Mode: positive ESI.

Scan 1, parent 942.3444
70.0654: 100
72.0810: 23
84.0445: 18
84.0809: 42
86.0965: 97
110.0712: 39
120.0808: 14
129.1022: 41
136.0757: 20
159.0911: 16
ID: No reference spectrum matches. No confident formula. Low-mass fragments fit 159.0911 C10H11N2+, 136.0757 C8H10NO+, 120.0808 C8H10N+, 110.0712 C5H8N3+, 86.0965 C5H12N+, 84.0809 C5H10N+, 84.0445 C4H6NO+, 72.0810 C4H10N+, 70.0654 C4H8N+. It comes off at 4.5 min.

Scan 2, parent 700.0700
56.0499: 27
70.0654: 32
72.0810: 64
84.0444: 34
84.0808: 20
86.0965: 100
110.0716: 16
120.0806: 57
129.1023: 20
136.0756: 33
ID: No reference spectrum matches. No confident formula. Low-mass fragments fit 136.0756 C8H10NO+, 120.0806 C8H10N+, 86.0965 C5H12N+, 84.0808 C5H10N+, 84.0444 C4H6NO+, 72.0810 C4H10N+, 70.0654 C4H8N+, 56.0499 C3H6N+. It comes off at 5.2 min.

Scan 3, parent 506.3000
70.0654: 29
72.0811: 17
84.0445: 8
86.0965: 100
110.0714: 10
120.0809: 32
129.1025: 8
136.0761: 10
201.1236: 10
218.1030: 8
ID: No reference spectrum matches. Candidate ion formulas, none certain: C30H40N3O4+ 0.23. Low-mass fragments fit 136.0761 C8H10NO+, 120.0809 C8H10N+, 110.0714 C5H8N3+, 86.0965 C5H12N+, 84.0445 C4H6NO+, 72.0811 C4H10N+, 70.0654 C4H8N+. It comes off at 3.4 min.

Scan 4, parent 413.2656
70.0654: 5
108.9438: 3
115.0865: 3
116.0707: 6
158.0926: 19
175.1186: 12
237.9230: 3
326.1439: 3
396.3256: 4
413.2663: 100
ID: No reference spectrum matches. Candidate ion formulas, none certain: C22H33N6O2+ 0.18. Low-mass fragments fit 158.0926 C6H12N3O2+, 116.0707 C5H10NO2+, 115.0865 C5H11N2O+, 70.0654 C4H8N+. It comes off at 6.0 min.

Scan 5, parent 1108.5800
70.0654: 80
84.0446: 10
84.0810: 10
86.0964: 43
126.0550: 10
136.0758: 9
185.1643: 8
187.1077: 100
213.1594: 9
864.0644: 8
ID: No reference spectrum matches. No confident formula. Low-mass fragments fit 136.0758 C8H10NO+, 126.0550 C6H8NO2+, 86.0964 C5H12N+, 84.0810 C5H10N+, 84.0446 C4H6NO+, 70.0654 C4H8N+. It comes off at 3.8 min.

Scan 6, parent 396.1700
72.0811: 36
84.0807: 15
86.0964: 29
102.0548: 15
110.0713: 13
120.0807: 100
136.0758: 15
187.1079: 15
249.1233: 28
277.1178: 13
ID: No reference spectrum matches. Candidate ion formulas, none certain: C17H26N5O4S+ 0.11. Low-mass fragments fit 136.0758 C8H10NO+, 120.0807 C8H10N+, 110.0713 C5H8N3+, 102.0548 C4H8NO2+, 86.0964 C5H12N+, 84.0807 C5H10N+, 72.0811 C4H10N+. It comes off at 0.9 min.

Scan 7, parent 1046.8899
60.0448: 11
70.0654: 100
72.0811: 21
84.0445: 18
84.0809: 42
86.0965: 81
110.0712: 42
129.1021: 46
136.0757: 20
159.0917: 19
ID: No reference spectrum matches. No confident formula. Low-mass fragments fit 159.0917 C10H11N2+, 136.0757 C8H10NO+, 110.0712 C5H8N3+, 86.0965 C5H12N+, 84.0809 C5H10N+, 84.0445 C4H6NO+, 72.0811 C4H10N+, 70.0654 C4H8N+, 60.0448 C2H6NO+. It comes off at 4.5 min.

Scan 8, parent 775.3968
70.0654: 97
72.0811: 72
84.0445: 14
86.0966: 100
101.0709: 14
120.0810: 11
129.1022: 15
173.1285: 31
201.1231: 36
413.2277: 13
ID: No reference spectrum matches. No confident formula. Low-mass fragments fit 173.1285 C8H17N2O2+, 120.0810 C8H10N+, 101.0709 C4H9N2O+, 86.0966 C5H12N+, 84.0445 C4H6NO+, 72.0811 C4H10N+, 70.0654 C4H8N+. It comes off at 2.8 min.

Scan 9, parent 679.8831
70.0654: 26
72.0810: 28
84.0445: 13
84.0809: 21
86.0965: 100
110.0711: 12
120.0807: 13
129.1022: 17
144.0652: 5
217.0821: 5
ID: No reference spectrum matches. No confident formula. Low-mass fragments fit 144.0652 C6H10NO3+, 120.0807 C8H10N+, 110.0711 C5H8N3+, 86.0965 C5H12N+, 84.0809 C5H10N+, 84.0445 C4H6NO+, 72.0810 C4H10N+, 70.0654 C4H8N+. It comes off at 4.3 min.

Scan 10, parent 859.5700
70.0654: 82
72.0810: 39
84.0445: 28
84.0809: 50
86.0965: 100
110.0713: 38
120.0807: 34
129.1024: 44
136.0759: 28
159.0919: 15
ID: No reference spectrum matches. No confident formula. Low-mass fragments fit 159.0919 C10H11N2+, 136.0759 C8H10NO+, 120.0807 C8H10N+, 110.0713 C5H8N3+, 86.0965 C5H12N+, 84.0809 C5H10N+, 84.0445 C4H6NO+, 72.0810 C4H10N+, 70.0654 C4H8N+. It comes off at 4.5 min.

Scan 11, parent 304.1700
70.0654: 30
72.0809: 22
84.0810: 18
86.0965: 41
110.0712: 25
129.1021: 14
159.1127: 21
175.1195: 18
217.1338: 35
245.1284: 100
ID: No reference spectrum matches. No confident formula. Low-mass fragments fit 159.1127 C7H15N2O2+, 110.0712 C5H8N3+, 86.0965 C5H12N+, 84.0810 C5H10N+, 72.0809 C4H10N+, 70.0654 C4H8N+. It comes off at 0.6 min.

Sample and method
Sample origin: Mus musculus
Mass spectrometer: Q Exactive
Preparation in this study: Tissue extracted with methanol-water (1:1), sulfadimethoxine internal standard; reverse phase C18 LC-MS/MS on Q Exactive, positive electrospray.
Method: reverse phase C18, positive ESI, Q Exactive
Material: caecum
Extract: methanol-water (1:1)
Project: ABX 3D Mouse Plates 1-16
